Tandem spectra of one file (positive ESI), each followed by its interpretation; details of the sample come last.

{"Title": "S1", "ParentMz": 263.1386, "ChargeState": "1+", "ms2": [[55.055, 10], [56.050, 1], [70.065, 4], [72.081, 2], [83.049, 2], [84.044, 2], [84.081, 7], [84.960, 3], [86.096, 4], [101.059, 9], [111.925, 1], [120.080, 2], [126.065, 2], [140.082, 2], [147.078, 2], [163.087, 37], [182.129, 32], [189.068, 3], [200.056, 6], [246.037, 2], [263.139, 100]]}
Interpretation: Ion C14H19N2O3+, likely [M+H]+ of C14H18N2O3; structure open. A better scan would help confirm this. Confidence 0.73. tR 37 s.
Peak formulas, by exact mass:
55.055 = C4H7+
70.065 = C4H8N+ loss of C10H11NO3
72.081 = C4H10N+ loss of C10H9NO3
83.049 = C5H7O+ loss of C9H12N2O2
84.044 = C4H6NO+ loss of C10H13NO2
84.081 = C5H10N+ loss of C9H9NO3
86.096 = C5H12N+ loss of C9H7NO3
101.059 = C5H9O2+ loss of C9H10N2O
120.080 = C8H10N+ loss of C6H9NO3
163.087 = C9H11N2O+ loss of C5H8O2
263.139 = C14H19N2O3+ precursor

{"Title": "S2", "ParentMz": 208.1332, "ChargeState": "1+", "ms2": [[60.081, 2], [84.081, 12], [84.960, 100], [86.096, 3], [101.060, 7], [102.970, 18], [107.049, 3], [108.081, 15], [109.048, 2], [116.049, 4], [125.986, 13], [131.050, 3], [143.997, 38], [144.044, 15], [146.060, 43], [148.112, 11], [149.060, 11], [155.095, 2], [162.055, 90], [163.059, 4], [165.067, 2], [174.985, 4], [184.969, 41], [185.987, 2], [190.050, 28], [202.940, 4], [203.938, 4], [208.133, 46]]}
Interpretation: Best ion formula, uncertain: C12H18NO2+. Much of the strong signal is not assigned to this ion. tR 38 s.

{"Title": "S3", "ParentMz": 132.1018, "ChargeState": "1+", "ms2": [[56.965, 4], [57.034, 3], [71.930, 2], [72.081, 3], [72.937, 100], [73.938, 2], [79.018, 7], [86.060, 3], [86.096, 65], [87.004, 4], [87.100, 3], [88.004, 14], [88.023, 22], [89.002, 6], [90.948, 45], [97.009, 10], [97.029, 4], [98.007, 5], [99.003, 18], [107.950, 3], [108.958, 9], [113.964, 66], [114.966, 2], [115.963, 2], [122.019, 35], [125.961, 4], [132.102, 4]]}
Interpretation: Ion C6H14NO2+, likely [M+H]+ of C6H13NO2; structure open. Much of the strong signal is not assigned to this ion. tR 36 s.

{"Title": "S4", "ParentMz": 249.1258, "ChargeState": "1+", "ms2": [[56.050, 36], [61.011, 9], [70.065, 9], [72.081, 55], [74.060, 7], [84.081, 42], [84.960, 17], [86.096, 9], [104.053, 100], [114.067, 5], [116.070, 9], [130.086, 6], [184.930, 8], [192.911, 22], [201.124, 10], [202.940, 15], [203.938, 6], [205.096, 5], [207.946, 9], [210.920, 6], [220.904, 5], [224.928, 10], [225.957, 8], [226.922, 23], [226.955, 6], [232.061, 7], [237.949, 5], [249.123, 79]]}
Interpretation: Precursor loses CH4S to 201.124. Small ions: 130.086 C6H12NO2+, 116.070 C5H10NO2+, 86.096 C5H12N+, 84.081 C5H10N+, 74.060 C3H8NO+, 72.081 C4H10N+, 70.065 C4H8N+, 56.050 C3H6N+. Commonly read as 84.081 (lysine or pipecolate immonium), though other structures fit. No confident formula. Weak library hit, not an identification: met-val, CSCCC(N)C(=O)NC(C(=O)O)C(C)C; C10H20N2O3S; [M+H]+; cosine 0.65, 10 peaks. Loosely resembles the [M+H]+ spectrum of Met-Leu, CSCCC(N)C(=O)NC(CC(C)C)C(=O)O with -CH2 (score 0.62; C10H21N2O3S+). tR 34 s.

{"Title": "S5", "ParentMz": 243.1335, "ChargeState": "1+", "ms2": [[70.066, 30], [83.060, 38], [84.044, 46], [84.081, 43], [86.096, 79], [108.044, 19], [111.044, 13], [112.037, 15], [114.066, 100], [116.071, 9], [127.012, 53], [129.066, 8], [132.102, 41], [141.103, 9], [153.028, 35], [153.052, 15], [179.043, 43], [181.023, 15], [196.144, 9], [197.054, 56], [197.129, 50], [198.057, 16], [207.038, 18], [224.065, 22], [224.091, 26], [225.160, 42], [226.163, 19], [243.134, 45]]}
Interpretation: Ion C11H19N2O4+, likely [M+H]+ of C11H18N2O4; structure open. tR 34 s.

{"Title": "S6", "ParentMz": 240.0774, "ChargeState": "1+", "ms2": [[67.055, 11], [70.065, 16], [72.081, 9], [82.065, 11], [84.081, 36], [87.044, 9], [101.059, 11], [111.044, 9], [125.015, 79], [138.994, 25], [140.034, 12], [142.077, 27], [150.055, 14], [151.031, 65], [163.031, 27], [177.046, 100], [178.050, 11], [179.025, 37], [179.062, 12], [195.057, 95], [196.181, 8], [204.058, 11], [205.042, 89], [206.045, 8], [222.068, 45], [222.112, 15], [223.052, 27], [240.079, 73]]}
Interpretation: Likely Hydroxynorketamine, NC1(c2ccccc2Cl)CCCC(O)C1=O (C12H14ClNO2, [M+H]+). Confidence 0.74. tR 32 s.
Chance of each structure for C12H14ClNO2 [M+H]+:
Hydroxynorketamine, NC1(c2ccccc2Cl)CCCC(O)C1=O, p=74%
not listed, p=26%
Peak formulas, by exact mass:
67.055 = C5H7+ loss of C7H8ClNO2
70.065 = C4H8N+ loss of C8H7ClO2
72.081 = C4H10N+ loss of C8H5ClO2
82.065 = C5H8N+ loss of C7H7ClO2
84.081 = C5H10N+ loss of C7H5ClO2
87.044 = C4H7O2+ loss of C8H8ClN
101.059 = C5H9O2+ loss of C7H6ClN
111.044 = C6H7O2+ loss of C6H8ClN
125.015 = C7H6Cl+ chlorobenzyl
138.994 = C7H4ClO+ loss of C5H11NO
142.077 = C11H10+•
150.055 = C8H8NO2+ loss of C4H7Cl
151.031 = C9H8Cl+ loss of C3H7NO2
163.031 = C10H8Cl+ loss of C2H7NO2
177.046 = C11H10Cl+ loss of CH5NO2
179.025 = C10H8ClO+ loss of C2H7NO
179.062 = C11H12Cl+ loss of CH3NO2
195.057 = C11H12ClO+ loss of CH3NO
204.058 = C12H11ClN+ loss of 2 H2O
205.042 = C12H10ClO+ loss of H2O + NH3
222.068 = C12H13ClNO+ loss of H2O
223.052 = C12H12ClO2+ loss of NH3
240.079 = C12H15ClNO2+ precursor

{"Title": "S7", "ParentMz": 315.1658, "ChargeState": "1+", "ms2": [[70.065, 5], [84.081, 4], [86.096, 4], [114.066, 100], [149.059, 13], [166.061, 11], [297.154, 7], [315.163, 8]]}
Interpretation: Ion C13H23N4O5+, likely [M+H]+ of C13H22N4O5; structure open. Confidence 0.86. tR 38 s.
Peak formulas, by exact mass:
70.065 = C4H8N+
84.081 = C5H10N+
114.066 = C4H8N3O+
149.059 = C9H9O2+ loss of C4H14N4O3
166.061 = C7H8N3O2+ loss of C6H15NO3
315.163 = C13H23N4O5+ precursor

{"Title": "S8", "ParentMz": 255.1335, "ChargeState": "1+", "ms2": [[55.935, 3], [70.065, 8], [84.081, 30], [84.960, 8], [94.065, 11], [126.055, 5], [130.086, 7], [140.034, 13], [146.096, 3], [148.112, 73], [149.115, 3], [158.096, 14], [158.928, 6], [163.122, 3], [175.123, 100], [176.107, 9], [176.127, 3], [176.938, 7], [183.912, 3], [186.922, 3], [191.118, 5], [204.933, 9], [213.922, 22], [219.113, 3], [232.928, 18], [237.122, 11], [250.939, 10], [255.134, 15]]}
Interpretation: [M+H]+ of C12H18N2O4; a weak lead is pyrraline, NC(CCCCn1c(C=O)ccc1CO)C(=O)O or something close to it. Class: Carboxylic acids and derivatives. Confidence 0.51. tR 39 s.
Chance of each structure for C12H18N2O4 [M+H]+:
pyrraline, NC(CCCCn1c(C=O)ccc1CO)C(=O)O, p=19%
not listed, p=81%
Peak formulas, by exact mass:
70.065 = C4H8N+ loss of C8H11NO4
84.081 = C5H10N+ loss of C7H9NO4
94.065 = C6H8N+ loss of C6H11NO4
126.055 = C6H8NO2+ loss of C6H11NO2
130.086 = C6H12NO2+ loss of C6H7NO2
140.034 = C6H6NO3+ loss of C6H13NO
148.112 = C10H14N+ loss of C2H5NO4
158.096 = C11H12N+ loss of CH7NO4
175.123 = C11H15N2+ loss of CH4O4
176.107 = C11H14NO+ loss of CH5NO3
191.118 = C11H15N2O+ loss of CH2O2 + H2O
255.134 = C12H19N2O4+ precursor

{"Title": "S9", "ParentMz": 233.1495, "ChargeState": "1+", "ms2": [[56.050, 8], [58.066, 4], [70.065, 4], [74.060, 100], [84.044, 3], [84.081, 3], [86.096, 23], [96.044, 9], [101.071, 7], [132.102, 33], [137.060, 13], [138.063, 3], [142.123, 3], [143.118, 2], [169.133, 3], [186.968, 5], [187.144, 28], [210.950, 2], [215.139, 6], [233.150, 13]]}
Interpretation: Ion C10H21N2O4+, likely [M+H]+ of C10H20N2O4; structure open. Class: Carboxylic acids and derivatives. Confidence 0.97. tR 32 s.
Chance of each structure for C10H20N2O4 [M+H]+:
Threonylleucine, CC(C)CC(NC(=O)C(N)C(C)O)C(=O)O, p=30%
Thr-Ile, CCC(C)C(NC(=O)C(N)C(C)O)C(=O)O, p=10%
not listed, p=60%
Peak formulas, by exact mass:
56.050 = C3H6N+ loss of C7H15NO4
70.065 = C4H8N+ loss of C6H13NO4
74.060 = C3H8NO+ loss of C7H13NO3
86.096 = C5H12N+ loss of C5H9NO4
96.044 = C5H6NO+ loss of C5H15NO3
101.071 = C4H9N2O+ loss of C6H12O3
132.102 = C6H14NO2+ loss of C4H7NO2
137.060 = C8H9O2+ loss of C2H12N2O2
187.144 = C9H19N2O2+ loss of CH2O2
215.139 = C10H19N2O3+ loss of H2O
233.150 = C10H21N2O4+ precursor

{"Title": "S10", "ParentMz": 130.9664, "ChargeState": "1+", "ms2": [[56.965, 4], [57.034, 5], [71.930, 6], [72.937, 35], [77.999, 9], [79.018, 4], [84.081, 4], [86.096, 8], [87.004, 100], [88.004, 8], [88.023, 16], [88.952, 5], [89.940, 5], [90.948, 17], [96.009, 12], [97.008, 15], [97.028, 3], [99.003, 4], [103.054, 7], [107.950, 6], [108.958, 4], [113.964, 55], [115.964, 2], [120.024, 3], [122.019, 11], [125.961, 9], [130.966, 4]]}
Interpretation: Probably not a sample metabolite as such: iron adduct ion, FeC2H5NO2+. Confidence 0.97. tR 32 s.

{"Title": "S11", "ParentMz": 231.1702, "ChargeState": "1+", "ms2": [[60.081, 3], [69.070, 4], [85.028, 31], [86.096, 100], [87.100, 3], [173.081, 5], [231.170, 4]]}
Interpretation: Ion C11H23N2O3+, likely [M+H]+ of C11H22N2O3; structure open. Class: Carboxylic acids and derivatives. Confidence 0.95. tR 38 s.
Chance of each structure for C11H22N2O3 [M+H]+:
H-Ile-Val-OH, CCC(C)C(N)C(=O)NC(C(=O)O)C(C)C, p=11%
Leucylvaline, CC(C)CC(N)C(=O)NC(C(=O)O)C(C)C, p=5%
not listed, p=84%
Peak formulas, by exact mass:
69.070 = C5H9+ loss of C6H14N2O3
85.028 = C4H5O2+ loss of C7H18N2O
86.096 = C5H12N+ loss of C6H11NO3
231.170 = C11H23N2O3+ precursor

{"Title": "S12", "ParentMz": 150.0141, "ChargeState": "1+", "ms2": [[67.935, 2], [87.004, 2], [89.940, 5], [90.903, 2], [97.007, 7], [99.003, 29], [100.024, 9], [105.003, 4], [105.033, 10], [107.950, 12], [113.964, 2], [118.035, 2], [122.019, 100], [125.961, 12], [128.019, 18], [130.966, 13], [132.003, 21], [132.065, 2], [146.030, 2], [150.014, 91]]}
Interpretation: Precursor loses H2O to 132.003, CO to 122.019. No confident formula. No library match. tR 37 s.

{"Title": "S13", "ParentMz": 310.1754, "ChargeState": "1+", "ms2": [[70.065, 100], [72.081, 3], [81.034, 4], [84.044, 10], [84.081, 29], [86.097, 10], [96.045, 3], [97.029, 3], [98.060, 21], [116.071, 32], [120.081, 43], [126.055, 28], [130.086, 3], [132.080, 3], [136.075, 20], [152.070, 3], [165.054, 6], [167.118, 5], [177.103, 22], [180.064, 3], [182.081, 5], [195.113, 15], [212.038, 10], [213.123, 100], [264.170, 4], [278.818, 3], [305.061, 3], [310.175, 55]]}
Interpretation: [M+H]+ of C15H23N3O4; a weak lead is Pro-Pro-Pro, O=C(O)C1CCCN1C(=O)C1CCCN1C(=O)C1CCCN1 or something close to it. Class: Polypeptides. Confidence 0.60. tR 33 s.
Chance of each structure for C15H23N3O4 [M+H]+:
Pro-Pro-Pro, O=C(O)C1CCCN1C(=O)C1CCCN1C(=O)C1CCCN1, p=60%
not listed, p=40%
Peak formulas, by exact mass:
70.065 = C4H8N+
84.044 = C4H6NO+
84.081 = C5H10N+
86.097 = C5H12N+
98.060 = C5H8NO+
116.071 = C5H10NO2+ loss of C10H14N2O2
120.081 = C8H10N+ loss of C7H14N2O4
126.055 = C6H8NO2+ loss of C9H16N2O2
136.075 = C8H10NO+ loss of C7H14N2O3
165.054 = C9H9O3+ loss of C6H15N3O
167.118 = C9H15N2O+ loss of C6H9NO3
177.103 = C10H13N2O+ loss of C5H11NO3
182.081 = C9H12NO3+ loss of C6H12N2O
195.113 = C10H15N2O2+ loss of C5H9NO2
213.123 = C10H17N2O3+ loss of C5H7NO
310.175 = C15H24N3O4+ precursor

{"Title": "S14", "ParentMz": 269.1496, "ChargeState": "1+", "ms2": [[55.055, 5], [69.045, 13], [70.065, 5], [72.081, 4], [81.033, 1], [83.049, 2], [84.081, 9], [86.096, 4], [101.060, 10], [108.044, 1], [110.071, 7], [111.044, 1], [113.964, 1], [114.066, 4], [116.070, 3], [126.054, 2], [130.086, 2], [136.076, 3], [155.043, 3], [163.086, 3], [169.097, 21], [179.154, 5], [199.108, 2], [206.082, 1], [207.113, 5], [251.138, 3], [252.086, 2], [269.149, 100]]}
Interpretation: Best ion formula, uncertain: C13H21N2O4+. A better scan would help confirm this. Confidence 0.78. tR 31 s.
Peak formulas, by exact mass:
55.055 = C4H7+
69.045 = C3H5N2+
70.065 = C4H8N+ loss of C9H13NO4
72.081 = C4H10N+ loss of C9H11NO4
81.033 = C5H5O+ loss of C8H16N2O3
83.049 = C5H7O+ loss of C8H14N2O3
84.081 = C5H10N+ loss of C8H11NO4
86.096 = C5H12N+ loss of C8H9NO4
101.060 = C5H9O2+ loss of C8H12N2O2
108.044 = C6H6NO+ loss of C7H15NO3
111.044 = C6H7O2+ loss of C7H14N2O2
116.070 = C5H10NO2+ loss of C8H11NO2
126.054 = C6H8NO2+ loss of C7H13NO2
130.086 = C6H12NO2+ loss of C7H9NO2
136.076 = C8H10NO+ loss of C5H11NO3
163.086 = C9H11N2O+ loss of C4H10O3
169.097 = C8H13N2O2+ loss of C5H8O2
179.154 = C11H19N2+ loss of C2H2O4
199.108 = C9H15N2O3+ loss of C4H6O
206.082 = C11H12NO3+ loss of C2H9NO
207.113 = C11H15N2O2+ loss of C2H6O2
251.138 = C13H19N2O3+ loss of H2O
269.149 = C13H21N2O4+ precursor

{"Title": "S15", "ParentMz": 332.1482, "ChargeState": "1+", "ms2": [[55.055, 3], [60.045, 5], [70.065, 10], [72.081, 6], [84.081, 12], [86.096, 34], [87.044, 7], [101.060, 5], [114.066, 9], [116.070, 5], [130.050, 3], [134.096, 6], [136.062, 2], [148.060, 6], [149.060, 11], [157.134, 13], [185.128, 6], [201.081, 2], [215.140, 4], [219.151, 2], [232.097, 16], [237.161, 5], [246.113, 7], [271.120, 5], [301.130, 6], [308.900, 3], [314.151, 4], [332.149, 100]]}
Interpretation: Best ion formula, uncertain: C18H22NO5+. A better scan would help confirm this. Confidence 0.70. tR 33 s.
Peak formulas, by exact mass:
55.055 = C4H7+
60.045 = C2H6NO+
70.065 = C4H8N+
72.081 = C4H10N+
84.081 = C5H10N+
86.096 = C5H12N+
87.044 = C4H7O2+
101.060 = C5H9O2+
116.070 = C5H10NO2+
130.050 = C5H8NO3+
134.096 = C9H12N+ loss of C9H10O5
148.060 = C5H10NO4+ loss of C13H12O
149.060 = C9H9O2+ loss of C9H13NO3
232.097 = C13H14NO3+ loss of C5H8O2
246.113 = C14H16NO3+ loss of C4H6O2
271.120 = C16H17NO3+•
301.130 = C17H19NO4+•
332.149 = C18H22NO5+ precursor

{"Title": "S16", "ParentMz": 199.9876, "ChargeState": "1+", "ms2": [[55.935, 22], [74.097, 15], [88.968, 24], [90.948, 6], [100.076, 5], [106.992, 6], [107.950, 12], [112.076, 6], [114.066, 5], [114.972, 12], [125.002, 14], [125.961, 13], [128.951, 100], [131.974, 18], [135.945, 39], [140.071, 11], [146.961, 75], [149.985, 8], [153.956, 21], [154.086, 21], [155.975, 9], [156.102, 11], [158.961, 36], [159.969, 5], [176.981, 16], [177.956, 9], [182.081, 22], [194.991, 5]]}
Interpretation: Reads as inorganic or metal-containing ion. Confidence 0.80. tR 34 s.

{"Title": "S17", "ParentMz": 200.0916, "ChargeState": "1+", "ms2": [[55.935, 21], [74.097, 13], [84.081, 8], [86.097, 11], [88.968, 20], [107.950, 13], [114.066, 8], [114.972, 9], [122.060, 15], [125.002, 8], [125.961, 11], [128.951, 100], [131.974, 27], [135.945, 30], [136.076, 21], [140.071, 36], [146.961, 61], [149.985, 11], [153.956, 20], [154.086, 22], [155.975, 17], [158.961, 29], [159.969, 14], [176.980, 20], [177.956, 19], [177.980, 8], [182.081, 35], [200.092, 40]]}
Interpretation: Ion formula C9H14NO4+; adduct and structure open. A better scan would help confirm this. Much of the strong signal is not assigned to this ion. tR 31 s.

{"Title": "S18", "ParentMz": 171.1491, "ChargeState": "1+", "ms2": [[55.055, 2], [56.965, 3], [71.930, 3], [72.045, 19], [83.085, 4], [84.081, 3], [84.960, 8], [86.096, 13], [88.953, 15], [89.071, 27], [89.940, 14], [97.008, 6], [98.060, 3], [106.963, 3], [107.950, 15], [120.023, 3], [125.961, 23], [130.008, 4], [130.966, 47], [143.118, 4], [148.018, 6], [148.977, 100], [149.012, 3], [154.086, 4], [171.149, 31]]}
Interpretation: Best ion formula, uncertain: C9H19N2O+. Much of the strong signal is not assigned to this ion. tR 33 s.

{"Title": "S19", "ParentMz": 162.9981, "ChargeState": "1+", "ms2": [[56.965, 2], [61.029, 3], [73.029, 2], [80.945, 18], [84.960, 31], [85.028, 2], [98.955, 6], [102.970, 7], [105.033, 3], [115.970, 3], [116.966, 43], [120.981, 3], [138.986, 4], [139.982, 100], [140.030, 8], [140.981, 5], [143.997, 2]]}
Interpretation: Reads as inorganic or metal-containing ion. A better scan would help confirm this. Confidence 0.78. tR 33 s.

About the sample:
Organism or sample type: Mus musculus
Acquired on: Q Exactive
Preparation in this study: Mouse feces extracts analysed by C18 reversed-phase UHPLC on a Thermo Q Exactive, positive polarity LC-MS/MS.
Sample: material: feces; genotype: wild type; medium: normal chow diet
Project: SEED - Fpr1
Keywords: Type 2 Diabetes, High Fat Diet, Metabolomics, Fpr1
